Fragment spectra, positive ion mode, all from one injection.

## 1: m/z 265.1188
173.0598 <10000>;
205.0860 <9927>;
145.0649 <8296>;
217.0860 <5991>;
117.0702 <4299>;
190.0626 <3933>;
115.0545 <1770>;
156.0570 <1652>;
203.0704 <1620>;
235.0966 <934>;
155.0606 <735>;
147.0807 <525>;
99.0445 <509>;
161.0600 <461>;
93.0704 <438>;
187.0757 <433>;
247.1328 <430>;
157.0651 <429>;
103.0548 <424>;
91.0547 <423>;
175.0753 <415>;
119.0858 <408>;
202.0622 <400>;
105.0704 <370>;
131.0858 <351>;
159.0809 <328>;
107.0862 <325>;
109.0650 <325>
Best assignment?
Likely formula C13H16N2O4 ([M+H]+, ion C13H17N2O4+). RT 3.4 min.

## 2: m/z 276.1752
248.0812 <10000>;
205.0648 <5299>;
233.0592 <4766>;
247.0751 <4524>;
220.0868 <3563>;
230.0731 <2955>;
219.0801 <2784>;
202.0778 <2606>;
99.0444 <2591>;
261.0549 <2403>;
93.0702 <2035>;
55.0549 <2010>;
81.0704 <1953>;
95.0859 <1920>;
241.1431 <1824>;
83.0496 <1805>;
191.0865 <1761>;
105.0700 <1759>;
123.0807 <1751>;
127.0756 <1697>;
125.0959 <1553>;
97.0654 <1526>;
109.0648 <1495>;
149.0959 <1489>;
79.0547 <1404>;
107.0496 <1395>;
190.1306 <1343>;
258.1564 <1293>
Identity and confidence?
Ion formula probably C20H22N+. This spectrum alone may not be enough to confirm it. RT 3.4 min.

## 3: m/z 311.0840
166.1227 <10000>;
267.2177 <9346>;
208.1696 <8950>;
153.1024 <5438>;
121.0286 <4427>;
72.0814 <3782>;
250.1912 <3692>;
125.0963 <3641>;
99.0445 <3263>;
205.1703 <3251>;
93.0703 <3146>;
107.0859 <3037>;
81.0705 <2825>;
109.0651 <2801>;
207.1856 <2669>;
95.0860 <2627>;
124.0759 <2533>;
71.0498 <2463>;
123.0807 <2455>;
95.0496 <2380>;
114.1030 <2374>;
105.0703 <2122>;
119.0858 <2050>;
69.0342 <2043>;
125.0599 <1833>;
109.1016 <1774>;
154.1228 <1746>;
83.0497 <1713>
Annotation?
Low-mass fragments fit 119.0858 C9H11+, 107.0859 C8H11+, 105.0703 C8H9+, 95.0860 C7H11+, 93.0703 C7H9+, 81.0705 C6H9+, 72.0814 C4H10N+, 71.0498 C4H7O+. RT 3.4 min.

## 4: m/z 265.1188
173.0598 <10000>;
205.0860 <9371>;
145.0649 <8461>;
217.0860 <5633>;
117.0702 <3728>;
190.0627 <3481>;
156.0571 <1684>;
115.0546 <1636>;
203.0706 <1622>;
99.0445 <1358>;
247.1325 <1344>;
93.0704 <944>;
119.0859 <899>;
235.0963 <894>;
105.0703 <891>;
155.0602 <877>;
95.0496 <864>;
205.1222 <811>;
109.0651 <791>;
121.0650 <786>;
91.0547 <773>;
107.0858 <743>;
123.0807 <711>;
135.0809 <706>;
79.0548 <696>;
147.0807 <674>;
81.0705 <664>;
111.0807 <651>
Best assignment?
Likely formula C13H16N2O4 ([M+H]+, ion C13H17N2O4+). RT 3.4 min.

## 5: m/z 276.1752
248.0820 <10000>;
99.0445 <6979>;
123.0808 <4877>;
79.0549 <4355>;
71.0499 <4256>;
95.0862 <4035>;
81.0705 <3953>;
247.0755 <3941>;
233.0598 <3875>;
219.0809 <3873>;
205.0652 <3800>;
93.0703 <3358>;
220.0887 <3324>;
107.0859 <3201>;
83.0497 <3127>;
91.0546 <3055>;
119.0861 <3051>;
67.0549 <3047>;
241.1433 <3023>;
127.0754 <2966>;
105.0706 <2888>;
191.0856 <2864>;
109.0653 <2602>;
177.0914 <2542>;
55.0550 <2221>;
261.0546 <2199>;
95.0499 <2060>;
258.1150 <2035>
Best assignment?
Ion formula probably C20H22N+. This spectrum alone may not be enough to confirm it. RT 3.4 min.

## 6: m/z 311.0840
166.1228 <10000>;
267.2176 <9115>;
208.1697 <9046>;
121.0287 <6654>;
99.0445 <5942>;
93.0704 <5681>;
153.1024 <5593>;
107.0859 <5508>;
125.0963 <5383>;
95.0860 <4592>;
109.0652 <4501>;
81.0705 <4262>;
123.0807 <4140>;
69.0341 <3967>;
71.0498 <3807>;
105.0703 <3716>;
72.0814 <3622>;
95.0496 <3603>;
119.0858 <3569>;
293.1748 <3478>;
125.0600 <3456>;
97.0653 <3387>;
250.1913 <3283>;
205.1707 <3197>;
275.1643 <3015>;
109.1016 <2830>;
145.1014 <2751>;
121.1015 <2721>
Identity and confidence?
Low-mass fragments fit 107.0859 C8H11+, 105.0703 C8H9+, 95.0860 C7H11+, 93.0704 C7H9+, 81.0705 C6H9+, 72.0814 C4H10N+, 71.0498 C4H7O+, 69.0341 C4H5O+. RT 3.4 min.

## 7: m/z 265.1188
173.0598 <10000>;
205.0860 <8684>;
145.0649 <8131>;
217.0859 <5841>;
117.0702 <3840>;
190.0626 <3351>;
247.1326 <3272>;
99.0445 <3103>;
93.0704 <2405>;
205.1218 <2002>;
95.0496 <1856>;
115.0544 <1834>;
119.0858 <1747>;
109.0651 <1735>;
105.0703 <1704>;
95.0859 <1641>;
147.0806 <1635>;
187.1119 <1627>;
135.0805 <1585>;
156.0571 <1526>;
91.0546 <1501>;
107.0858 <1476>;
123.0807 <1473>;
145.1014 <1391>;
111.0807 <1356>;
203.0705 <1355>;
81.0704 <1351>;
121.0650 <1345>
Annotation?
Main product ions: 205.0860 C12H13O3+, 173.0598 C11H9O2+. Ion formula probably C13H17N2O4+. RT 3.5 min.

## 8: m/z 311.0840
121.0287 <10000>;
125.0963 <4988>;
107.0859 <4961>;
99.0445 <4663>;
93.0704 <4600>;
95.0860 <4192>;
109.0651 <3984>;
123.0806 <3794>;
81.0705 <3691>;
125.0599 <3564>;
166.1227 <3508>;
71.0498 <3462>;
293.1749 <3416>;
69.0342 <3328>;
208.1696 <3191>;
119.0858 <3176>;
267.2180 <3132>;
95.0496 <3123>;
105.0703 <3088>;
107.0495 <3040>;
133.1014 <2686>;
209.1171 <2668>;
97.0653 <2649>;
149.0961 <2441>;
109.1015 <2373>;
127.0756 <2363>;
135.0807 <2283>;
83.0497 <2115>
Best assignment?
Ranked ion formulas (unconfirmed): C18H16O3P+ 0.38; C19H16ClO2+ 0.36. Low-mass fragments fit 119.0858 C9H11+, 107.0859 C8H11+, 105.0703 C8H9+, 95.0860 C7H11+, 93.0704 C7H9+, 81.0705 C6H9+, 71.0498 C4H7O+, 69.0342 C4H5O+. RT 3.5 min.

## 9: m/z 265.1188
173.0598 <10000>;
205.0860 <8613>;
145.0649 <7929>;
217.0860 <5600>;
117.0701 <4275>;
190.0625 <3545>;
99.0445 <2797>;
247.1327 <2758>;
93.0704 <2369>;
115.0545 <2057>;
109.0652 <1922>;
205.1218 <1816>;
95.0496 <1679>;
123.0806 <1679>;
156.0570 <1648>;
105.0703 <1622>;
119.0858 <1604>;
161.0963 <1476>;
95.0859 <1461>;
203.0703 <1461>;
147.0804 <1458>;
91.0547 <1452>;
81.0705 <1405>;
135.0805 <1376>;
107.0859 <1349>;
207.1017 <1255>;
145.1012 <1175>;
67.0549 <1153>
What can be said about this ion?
Ion formula probably C13H17N2O4+. RT 3.5 min.

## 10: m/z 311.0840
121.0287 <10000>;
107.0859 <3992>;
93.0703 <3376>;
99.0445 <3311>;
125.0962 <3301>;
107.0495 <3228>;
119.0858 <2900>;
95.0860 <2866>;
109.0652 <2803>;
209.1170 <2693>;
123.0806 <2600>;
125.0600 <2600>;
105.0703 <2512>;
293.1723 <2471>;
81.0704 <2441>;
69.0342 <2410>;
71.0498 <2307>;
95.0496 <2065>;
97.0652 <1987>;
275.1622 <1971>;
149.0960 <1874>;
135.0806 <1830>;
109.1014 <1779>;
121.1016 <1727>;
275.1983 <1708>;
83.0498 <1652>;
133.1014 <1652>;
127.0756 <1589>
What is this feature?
Ranked ion formulas (unconfirmed): C18H16O3P+ 0.40; C19H16ClO2+ 0.39. Low-mass fragments fit 119.0858 C9H11+, 107.0859 C8H11+, 105.0703 C8H9+, 95.0860 C7H11+, 93.0703 C7H9+, 81.0704 C6H9+, 71.0498 C4H7O+, 69.0342 C4H5O+. RT 3.5 min.

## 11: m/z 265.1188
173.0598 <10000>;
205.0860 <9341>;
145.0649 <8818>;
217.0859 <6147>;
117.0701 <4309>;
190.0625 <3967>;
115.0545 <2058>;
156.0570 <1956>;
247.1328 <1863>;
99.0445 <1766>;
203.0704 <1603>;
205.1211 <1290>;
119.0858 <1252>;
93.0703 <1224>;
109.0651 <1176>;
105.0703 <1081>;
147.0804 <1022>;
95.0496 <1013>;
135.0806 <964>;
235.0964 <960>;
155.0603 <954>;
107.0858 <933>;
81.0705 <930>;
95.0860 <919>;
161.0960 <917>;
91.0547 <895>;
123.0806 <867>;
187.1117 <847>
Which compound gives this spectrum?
Ion formula probably C13H17N2O4+. RT 3.5 min.

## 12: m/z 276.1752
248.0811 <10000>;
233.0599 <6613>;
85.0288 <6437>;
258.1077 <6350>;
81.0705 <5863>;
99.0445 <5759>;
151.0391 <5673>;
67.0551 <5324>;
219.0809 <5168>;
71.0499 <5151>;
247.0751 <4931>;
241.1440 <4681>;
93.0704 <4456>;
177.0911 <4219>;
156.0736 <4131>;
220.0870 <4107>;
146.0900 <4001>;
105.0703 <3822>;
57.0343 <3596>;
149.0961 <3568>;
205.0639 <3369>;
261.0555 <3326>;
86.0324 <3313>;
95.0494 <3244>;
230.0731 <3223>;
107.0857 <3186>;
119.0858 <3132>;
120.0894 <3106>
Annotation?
Ion formula probably C20H22N+. This spectrum alone may not be enough to confirm it. Some main peaks are unassigned, so the spectrum may be mixed. RT 3.5 min.

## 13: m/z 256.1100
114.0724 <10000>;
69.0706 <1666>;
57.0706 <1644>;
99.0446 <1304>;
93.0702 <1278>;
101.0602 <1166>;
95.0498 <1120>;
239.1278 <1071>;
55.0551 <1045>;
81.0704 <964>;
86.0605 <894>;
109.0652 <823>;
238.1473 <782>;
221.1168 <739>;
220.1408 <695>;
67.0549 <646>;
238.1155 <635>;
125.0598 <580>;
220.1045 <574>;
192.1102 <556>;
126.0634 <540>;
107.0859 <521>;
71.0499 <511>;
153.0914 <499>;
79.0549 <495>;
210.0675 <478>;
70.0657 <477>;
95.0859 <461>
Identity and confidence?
Low-mass fragments fit 95.0498 C6H7O+, 93.0702 C7H9+, 86.0605 C4H8NO+, 81.0704 C6H9+, 69.0706 C5H9+, 67.0549 C5H7+, 57.0706 C4H9+, 55.0551 C4H7+. RT 3.5 min.

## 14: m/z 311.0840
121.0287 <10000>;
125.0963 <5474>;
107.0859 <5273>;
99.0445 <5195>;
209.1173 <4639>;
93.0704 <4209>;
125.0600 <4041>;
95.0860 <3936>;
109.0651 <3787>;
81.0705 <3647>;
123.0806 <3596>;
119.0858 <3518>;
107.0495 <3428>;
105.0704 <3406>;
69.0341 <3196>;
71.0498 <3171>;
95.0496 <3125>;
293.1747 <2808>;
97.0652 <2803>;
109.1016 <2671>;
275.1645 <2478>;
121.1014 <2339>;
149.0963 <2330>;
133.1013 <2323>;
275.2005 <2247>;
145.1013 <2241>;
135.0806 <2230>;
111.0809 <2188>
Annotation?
Ranked ion formulas (unconfirmed): C18H16O3P+ 0.52; C19H16ClO2+ 0.25. If right, neutral C18H15O3P, [M+H]+. Under C18H16O3P+: peaks explained: 107.0859 C8H11+, 93.0704 C7H9+. RT 3.5 min.

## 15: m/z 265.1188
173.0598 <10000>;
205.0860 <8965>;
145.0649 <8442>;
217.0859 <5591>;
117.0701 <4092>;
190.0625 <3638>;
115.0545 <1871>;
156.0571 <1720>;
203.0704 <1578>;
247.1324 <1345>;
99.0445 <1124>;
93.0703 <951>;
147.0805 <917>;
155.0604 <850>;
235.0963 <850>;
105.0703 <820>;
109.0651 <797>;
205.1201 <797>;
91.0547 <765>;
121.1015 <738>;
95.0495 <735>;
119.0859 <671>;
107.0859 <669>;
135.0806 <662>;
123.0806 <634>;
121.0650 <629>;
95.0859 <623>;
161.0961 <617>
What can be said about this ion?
Likely formula C13H16N2O4 ([M+H]+, ion C13H17N2O4+). RT 3.5 min.

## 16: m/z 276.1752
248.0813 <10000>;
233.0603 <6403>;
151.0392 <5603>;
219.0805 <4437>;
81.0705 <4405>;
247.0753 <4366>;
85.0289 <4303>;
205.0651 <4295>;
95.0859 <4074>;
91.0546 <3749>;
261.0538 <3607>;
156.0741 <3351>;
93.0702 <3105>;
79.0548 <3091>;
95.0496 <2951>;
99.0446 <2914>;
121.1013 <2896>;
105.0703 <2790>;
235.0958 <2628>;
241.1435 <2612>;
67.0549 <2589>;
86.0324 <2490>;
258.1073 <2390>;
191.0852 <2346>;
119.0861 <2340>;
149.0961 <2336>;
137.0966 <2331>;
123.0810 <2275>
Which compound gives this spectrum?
Ion formula probably C20H22N+. This spectrum alone may not be enough to confirm it. RT 3.5 min.

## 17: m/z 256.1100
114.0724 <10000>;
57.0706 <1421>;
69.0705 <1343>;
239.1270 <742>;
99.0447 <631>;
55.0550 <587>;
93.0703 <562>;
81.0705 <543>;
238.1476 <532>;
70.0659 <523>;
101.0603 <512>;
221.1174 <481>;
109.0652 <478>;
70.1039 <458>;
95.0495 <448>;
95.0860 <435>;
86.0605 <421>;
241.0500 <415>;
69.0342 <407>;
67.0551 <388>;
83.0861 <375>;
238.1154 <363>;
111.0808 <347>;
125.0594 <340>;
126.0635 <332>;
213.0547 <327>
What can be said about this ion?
Low-mass fragments fit 101.0603 C5H9O2+, 99.0447 C5H7O2+, 93.0703 C7H9+, 81.0705 C6H9+, 70.0659 C4H8N+, 69.0705 C5H9+, 57.0706 C4H9+, 55.0550 C4H7+. RT 3.5 min.

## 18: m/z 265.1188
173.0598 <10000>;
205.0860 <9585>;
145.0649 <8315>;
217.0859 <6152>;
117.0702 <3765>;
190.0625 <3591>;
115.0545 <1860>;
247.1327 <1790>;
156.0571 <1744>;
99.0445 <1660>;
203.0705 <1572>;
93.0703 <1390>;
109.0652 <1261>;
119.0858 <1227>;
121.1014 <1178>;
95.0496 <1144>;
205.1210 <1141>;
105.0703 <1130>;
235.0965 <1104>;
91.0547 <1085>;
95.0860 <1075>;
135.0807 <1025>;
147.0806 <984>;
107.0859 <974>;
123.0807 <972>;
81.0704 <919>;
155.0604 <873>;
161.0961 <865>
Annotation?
Fragment formulas: 205.0860 C12H13O3+, 173.0598 C11H9O2+. Ion formula probably C13H17N2O4+. RT 3.5 min.

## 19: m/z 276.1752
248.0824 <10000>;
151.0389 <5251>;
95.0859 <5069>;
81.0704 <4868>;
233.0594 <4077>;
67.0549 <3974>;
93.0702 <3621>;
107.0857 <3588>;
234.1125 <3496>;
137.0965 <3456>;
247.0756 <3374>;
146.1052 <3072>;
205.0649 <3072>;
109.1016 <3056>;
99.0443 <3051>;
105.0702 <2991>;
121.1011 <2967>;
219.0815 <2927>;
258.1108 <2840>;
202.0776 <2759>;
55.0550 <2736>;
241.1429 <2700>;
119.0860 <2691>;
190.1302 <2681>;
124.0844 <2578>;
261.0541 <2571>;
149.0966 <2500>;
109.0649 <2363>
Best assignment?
Ion formula probably C20H22N+. This spectrum alone may not be enough to confirm it. RT 3.5 min.

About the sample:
Source given for the study: chemicals
Instrument: Q Exactive Plus
Dose: 1 uM
Time: 45 min
Setting: Glass surface
Material: carnitine
Study: Swabbing Project Massive Documents data
MassIVE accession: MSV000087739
